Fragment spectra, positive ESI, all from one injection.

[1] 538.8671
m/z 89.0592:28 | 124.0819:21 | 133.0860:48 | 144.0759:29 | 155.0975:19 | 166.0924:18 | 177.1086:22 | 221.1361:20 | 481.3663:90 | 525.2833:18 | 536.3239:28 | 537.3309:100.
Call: Fragments with one fitting formula: 144.0759 C5H10N3O2+, 133.0860 C6H13O3+, 89.0592 C4H9O2+. Commonly read as 133.0860 (polyethylene glycol unit), 89.0592 (polyethylene glycol unit), though other structures fit. Elutes at 7.3 min.

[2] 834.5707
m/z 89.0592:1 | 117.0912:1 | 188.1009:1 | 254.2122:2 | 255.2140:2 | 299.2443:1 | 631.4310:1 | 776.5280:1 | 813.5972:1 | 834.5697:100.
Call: Fragments with one fitting formula: 117.0912 C6H13O2+, 89.0592 C4H9O2+. Commonly read as 89.0592 (polyethylene glycol unit), though other structures fit. Elutes at 9.0 min.

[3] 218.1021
m/z 68.0494:6 [C4H6N+] | 82.0630:6 | 84.0449:26 [C4H6NO+] | 94.0650:29 [C6H8N+] | 98.0597:23 [C5H8NO+] | 107.0773:8 | 112.0754:5 [C6H10NO+] | 118.0654:6 [C8H8N+] | 120.0815:6 [C8H10N+] | 122.0592:8 [C7H8NO+] | 128.0703:100 [C6H10NO2+] | 129.0732:7 | 132.0806:8 | 138.0014:6 | 140.0686:24 | 144.0658:12 [C6H10NO3+] | 154.0854:23 [C8H12NO2+] | 156.0641:15 | 158.0937:6 | 182.0802:8 [C9H12NO3+] | 184.0028:7 | 200.0899:27.
Call: Tentative composition C9H16NO5+. (p = 0.76). Elutes at 0.5 min.
Structure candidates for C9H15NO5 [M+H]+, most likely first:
- CC(=O)NC1C2OCC(C)(O2)C(O)C1O, p=0.28
- other, p=0.72

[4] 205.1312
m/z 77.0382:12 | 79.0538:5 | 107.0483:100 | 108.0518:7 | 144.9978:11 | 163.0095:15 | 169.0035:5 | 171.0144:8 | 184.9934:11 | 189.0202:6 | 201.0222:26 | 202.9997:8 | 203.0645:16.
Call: Fragments with one fitting formula: 79.0538 C6H7+, 77.0382 C6H5+. Elutes at 3.5 min.

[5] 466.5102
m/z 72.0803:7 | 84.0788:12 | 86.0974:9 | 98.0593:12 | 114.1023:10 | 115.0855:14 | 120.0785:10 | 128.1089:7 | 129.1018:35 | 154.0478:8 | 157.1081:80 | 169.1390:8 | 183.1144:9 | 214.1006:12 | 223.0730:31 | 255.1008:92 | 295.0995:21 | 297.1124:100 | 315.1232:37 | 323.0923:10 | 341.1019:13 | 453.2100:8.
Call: Fragments with one fitting formula: 157.1081 C6H13N4O+, 129.1018 C6H13N2O+, 114.1023 C5H12N3+, 72.0803 C4H10N+. Elutes at 3.3 min.

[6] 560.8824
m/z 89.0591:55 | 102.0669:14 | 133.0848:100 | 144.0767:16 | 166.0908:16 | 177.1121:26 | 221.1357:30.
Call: Fragments with one fitting formula: 144.0767 C5H10N3O2+, 89.0591 C4H9O2+. Commonly read as 89.0591 (polyethylene glycol unit), though other structures fit. Elutes at 7.3 min.

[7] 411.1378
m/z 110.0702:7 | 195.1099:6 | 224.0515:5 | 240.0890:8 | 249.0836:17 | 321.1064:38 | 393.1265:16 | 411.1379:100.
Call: Neutral losses: H2O to 393.1265, C6H10O5 to 249.0836. Tentative formulas, best first: C16H24N2NaO9+ (100% of fragment height). Elutes at 0.4 min.

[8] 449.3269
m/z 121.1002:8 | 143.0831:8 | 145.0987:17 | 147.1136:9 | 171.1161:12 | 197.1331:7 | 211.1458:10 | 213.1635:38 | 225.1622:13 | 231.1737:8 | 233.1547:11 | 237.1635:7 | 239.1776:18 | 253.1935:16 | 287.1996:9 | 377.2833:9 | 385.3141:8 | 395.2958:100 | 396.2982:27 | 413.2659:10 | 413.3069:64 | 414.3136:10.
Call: Tentative composition C27H45O5+. This ion alone may not settle the call. Elutes at 5.7 min.

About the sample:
Source: Homo sapiens
Instrument: maXis
Preparation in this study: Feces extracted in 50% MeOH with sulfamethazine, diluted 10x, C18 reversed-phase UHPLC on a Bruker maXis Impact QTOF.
Method: C18 RP-UHPLC, Bruker maXis Impact
Treatment: with buffer
Extract: 50% methanol
Material: feces
Clinical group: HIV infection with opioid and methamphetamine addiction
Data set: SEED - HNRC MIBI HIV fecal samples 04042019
Tags: CMI, SEED, HIV, fecal, Human
MassIVE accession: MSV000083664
